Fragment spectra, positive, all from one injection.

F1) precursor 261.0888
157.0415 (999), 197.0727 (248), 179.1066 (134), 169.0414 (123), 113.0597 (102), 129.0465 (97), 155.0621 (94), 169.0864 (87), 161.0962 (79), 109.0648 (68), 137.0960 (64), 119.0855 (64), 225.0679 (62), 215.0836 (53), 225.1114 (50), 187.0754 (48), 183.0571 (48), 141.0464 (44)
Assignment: Ion formula probably C12H18ClO4+. Elutes at 7.7 min.

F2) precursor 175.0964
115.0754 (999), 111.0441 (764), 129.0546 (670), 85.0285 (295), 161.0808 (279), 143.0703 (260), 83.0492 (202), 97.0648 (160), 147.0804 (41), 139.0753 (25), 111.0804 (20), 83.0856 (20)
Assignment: [M+H]+ of C8H14O4, probably Dimethyl adipate, COC(=O)CCCCC(=O)OC. Class: Fatty Acyls. Elutes at 5.9 min.
Ranked candidates for C8H14O4 [M+H]+: 74% Dimethyl adipate, COC(=O)CCCCC(=O)OC; 26% something else

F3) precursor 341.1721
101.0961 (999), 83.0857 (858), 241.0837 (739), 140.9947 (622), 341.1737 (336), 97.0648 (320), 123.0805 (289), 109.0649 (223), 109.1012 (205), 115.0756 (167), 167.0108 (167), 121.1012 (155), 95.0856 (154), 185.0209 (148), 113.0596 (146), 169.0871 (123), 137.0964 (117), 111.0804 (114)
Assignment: Ranked ion formulas (unconfirmed): C14H30O7P+ 0.79; C19H26NaO4+ 0.13. The first would be C14H29O7P as [M+H]+. By mass alone: 123.0805 C8H11O+, 109.0649 C7H9O+, 101.0961 C6H13O+, 97.0648 C6H9O+, 83.0857 C6H11+. Elutes at 7.7 min.

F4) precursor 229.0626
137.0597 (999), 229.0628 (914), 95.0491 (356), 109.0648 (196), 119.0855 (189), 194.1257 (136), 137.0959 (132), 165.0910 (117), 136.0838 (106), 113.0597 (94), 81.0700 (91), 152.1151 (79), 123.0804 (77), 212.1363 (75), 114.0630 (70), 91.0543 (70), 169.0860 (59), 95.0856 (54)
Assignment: Ranked ion formulas (unconfirmed): C10H14O4P+ 0.67; C11H14ClO3+ 0.28. The first would be C10H13O4P as [M+H]+. By mass alone: 137.0959 C9H13O+, 137.0597 C8H9O2+, 119.0855 C9H11+, 109.0648 C7H9O+, 95.0491 C6H7O+. Elutes at 6.4 min.

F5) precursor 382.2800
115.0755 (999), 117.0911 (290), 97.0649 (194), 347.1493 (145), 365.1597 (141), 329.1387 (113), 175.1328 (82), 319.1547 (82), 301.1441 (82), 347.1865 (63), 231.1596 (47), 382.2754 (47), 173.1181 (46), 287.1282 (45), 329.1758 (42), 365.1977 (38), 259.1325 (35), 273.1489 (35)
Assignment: Ion formula probably C18H40NO7+. The call may need more than this one scan. Elutes at 6.5 min.

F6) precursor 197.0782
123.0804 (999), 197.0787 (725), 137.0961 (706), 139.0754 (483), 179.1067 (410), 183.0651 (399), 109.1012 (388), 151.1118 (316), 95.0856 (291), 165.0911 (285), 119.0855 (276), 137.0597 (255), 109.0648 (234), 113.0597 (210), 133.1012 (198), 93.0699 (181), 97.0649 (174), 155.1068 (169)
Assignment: Peaks explained: 139.0754 C8H11O2+, 123.0804 C8H11O+, 95.0856 C7H11+. Ion C8H14NaO4+, likely [M+Na]+ of C8H14O4; structure open. Elutes at 5.9 min.

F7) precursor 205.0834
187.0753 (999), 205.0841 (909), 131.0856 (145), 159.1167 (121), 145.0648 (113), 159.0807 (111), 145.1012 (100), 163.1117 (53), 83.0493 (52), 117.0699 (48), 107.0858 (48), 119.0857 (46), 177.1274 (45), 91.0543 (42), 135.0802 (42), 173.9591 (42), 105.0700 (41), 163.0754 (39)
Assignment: Assigned ions: 145.0648 C10H9O+, 131.0856 C10H11+, 119.0857 C9H11+, 117.0699 C9H9+, 107.0858 C8H11+, 83.0493 C5H7O+. Ion formula probably C10H14NaO3+. Elutes at 5.9 min.

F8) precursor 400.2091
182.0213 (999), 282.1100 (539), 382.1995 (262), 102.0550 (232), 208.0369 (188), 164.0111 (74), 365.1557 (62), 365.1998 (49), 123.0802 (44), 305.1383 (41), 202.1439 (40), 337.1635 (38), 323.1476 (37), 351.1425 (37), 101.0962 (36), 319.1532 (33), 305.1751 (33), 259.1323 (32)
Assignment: Ion formula probably C21H31NNaO5+. Another ion of the same compound would help confirm this. Elutes at 7.6 min.

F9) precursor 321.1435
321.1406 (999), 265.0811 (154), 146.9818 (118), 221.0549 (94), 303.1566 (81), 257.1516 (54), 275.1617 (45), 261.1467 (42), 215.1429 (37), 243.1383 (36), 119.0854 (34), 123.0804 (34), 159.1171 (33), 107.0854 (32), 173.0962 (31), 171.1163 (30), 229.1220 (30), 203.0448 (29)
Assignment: Neutral losses: C4H8 to 265.0811. By mass alone: 159.1171 C12H15+, 123.0804 C8H11O+, 119.0854 C9H11+, 107.0854 C8H11+. Elutes at 7.8 min.

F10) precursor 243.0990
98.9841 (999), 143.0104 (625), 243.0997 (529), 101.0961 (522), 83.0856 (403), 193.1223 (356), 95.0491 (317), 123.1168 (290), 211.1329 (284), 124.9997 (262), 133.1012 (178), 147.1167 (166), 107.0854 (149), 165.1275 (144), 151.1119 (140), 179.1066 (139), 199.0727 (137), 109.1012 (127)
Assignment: Ion formula probably C8H20O6P+. Elutes at 7.6 min.
Ranked candidates for C8H19O6P [M+H]+: 24% 2-butoxyethyl 2-hydroxyethyl hydrogen phosphate, CCCCOCCOP(=O)(O)OCCO; 76% something else

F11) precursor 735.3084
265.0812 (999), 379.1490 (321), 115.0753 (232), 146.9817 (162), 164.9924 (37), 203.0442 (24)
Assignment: Ranked ion formulas (unconfirmed): C40H53ClNaO7S+ 0.11. By mass alone: 115.0753 C6H11O2+. Elutes at 7.7 min.

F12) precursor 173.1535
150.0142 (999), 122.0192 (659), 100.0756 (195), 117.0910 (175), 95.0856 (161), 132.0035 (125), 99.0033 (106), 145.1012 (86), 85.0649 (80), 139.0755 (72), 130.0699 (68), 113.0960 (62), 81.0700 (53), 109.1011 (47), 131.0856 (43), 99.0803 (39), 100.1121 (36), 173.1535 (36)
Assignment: Fragments: 117.0910 C6H13O2+, 95.0856 C7H11+. Ion C10H21O2+, likely [M+H]+ of C10H20O2; structure open. Much of the strong signal is not assigned to this ion. Elutes at 6.9 min.

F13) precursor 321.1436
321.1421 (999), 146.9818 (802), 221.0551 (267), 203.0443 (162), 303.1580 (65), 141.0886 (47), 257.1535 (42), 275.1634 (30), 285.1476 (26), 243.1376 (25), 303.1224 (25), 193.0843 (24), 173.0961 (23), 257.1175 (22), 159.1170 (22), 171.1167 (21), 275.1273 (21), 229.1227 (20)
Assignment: Main product ions: 221.0551 C6H15NaO5P+, 203.0443 C6H13NaO4P+, 146.9818 C2H5NaO4P+. [M+Na]+ of C12H27O6P; probably Bis(2-butoxyethyl) hydrogen phosphate, CCCCOCCOP(=O)(O)OCCOCCCC or a near isomer. Class: Organic phosphoric acids and derivatives. Elutes at 6.2 min.
Ranked candidates for C12H27O6P [M+Na]+: 39% Bis(2-butoxyethyl) hydrogen phosphate, CCCCOCCOP(=O)(O)OCCOCCCC; 61% something else

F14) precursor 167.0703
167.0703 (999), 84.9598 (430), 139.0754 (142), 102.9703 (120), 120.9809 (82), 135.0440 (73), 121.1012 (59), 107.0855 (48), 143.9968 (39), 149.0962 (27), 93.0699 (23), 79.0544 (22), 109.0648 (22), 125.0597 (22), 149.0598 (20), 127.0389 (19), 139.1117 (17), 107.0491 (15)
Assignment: Ion C9H11O3+, likely [M+H]+ of C9H10O3; structure open. Elutes at 5.9 min.

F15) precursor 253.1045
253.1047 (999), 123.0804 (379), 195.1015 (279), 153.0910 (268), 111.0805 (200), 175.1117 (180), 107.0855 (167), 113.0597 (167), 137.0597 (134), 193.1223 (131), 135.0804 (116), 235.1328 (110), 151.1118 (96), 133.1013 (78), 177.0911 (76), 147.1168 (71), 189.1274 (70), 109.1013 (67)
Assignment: Assigned ions: 195.1015 C11H15O3+, 153.0910 C9H13O2+, 123.0804 C8H11O+, 111.0805 C7H11O+. Ion C11H18NaO5+, likely [M+Na]+ of C11H18O5; structure open. Elutes at 6.2 min.

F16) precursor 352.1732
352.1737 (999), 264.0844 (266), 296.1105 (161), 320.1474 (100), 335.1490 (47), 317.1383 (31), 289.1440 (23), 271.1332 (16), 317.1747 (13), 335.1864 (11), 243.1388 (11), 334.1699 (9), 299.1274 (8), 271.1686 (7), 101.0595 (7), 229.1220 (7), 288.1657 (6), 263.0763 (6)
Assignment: Main product ions: 320.1474 C15H23NNaO5+, 296.1105 C12H19NNaO6+, 264.0844 C11H15NNaO5+. Ion formula probably C16H27NNaO6+. Elutes at 6.7 min.

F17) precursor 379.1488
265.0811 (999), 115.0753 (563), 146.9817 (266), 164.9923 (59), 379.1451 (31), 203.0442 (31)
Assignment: Assigned ions: 265.0811 C8H19NaO6P+, 164.9923 C2H7NaO5P+, 146.9817 C2H5NaO4P+, 115.0753 C6H11O2+. Ion C14H29NaO8P+, likely [M+Na]+ of C14H29O8P; structure open. Elutes at 7.6 min.

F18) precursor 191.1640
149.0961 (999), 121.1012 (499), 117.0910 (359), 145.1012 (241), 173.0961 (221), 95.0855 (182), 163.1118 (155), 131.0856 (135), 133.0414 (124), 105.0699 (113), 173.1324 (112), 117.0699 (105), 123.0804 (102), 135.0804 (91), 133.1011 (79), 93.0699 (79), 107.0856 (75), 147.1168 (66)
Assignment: Fragment formulas: 121.1012 C9H13+, 117.0910 C6H13O2+, 107.0856 C8H11+, 95.0855 C7H11+, 93.0699 C7H9+. Ion C10H23O3+, likely [M+H]+ of C10H22O3; structure open. Much of the strong signal is not assigned to this ion. Elutes at 6.7 min.

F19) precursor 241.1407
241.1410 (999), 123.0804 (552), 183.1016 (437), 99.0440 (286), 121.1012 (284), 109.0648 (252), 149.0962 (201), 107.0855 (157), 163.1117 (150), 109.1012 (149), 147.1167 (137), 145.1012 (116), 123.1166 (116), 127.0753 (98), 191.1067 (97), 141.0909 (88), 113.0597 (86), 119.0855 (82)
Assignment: Ranked ion formulas (unconfirmed): C11H22NaO4+ 0.21. Elutes at 7.7 min.

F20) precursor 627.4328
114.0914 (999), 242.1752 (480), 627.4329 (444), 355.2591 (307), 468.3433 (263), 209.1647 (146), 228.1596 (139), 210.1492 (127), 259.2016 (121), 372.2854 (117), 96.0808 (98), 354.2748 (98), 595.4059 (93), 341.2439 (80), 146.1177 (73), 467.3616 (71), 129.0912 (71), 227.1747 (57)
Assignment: Tentatively COC(=O)CCCCCNC(=O)CCCCCNC(=O)CCCCCNC(=O)CCCCCNC(=O)CCCCC(=O)OC (C32H58N4O8, [M+H]+). Class: Fatty Acyls. Elutes at 6.7 min.
Ranked candidates for C32H58N4O8 [M+H]+: 52% COC(=O)CCCCCNC(=O)CCCCCNC(=O)CCCCCNC(=O)CCCCCNC(=O)CCCCC(=O)OC; 48% something else

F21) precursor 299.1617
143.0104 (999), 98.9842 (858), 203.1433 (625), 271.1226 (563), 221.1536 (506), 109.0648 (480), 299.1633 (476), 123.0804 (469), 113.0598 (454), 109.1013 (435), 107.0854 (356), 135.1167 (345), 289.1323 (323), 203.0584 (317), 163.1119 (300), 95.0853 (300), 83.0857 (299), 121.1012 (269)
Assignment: [M+H]+ of C12H27O6P; a weak lead is Bis(2-butoxyethyl) hydrogen phosphate, CCCCOCCOP(=O)(O)OCCOCCCC or something close to it. Class: Organic phosphoric acids and derivatives. This scan alone may not settle the call. Elutes at 7.9 min.
Ranked candidates for C12H27O6P [M+H]+: 13% Bis(2-butoxyethyl) hydrogen phosphate, CCCCOCCOP(=O)(O)OCCOCCCC; 87% something else

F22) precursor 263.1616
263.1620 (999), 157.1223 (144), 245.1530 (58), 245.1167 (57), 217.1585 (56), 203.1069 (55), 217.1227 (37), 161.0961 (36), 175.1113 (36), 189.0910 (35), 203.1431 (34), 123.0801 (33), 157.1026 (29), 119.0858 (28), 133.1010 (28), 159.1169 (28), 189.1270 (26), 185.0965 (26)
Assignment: Ion formula probably C14H24NaO3+. Another ion of the same compound would help confirm this. Elutes at 7.6 min.

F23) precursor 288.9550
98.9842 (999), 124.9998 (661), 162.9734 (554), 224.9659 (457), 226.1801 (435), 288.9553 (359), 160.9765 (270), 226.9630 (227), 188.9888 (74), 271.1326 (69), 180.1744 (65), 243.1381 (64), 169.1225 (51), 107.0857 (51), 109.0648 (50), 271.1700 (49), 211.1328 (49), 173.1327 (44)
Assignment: No annotation. Elutes at 7.4 min.

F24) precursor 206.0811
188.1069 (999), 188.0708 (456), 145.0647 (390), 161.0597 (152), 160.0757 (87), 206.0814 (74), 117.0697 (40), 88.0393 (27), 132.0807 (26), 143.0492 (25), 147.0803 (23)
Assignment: Assigned ions: 188.0708 C11H10NO2+, 161.0597 C10H9O2+, 145.0647 C10H9O+. Composition C11H12NO3+; not identified further. Elutes at 5.5 min.

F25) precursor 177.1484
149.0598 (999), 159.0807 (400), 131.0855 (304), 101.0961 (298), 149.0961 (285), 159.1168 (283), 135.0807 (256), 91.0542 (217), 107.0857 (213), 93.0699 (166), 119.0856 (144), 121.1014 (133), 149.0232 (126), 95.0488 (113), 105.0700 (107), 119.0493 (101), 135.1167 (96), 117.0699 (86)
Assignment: Ion C9H21O3+, likely [M+H]+ of C9H20O3; structure open. Elutes at 5.6 min.

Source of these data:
Source given for the study: environmental samples
Acquired on: Q Exactive
Study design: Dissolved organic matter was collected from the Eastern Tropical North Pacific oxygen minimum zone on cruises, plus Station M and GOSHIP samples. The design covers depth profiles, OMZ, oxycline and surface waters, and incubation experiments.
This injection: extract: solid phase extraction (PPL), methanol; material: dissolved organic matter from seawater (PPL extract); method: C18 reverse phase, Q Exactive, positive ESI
Project: Lab ETNP 2017 and 2018
Keywords: DOM, marine metabolomes
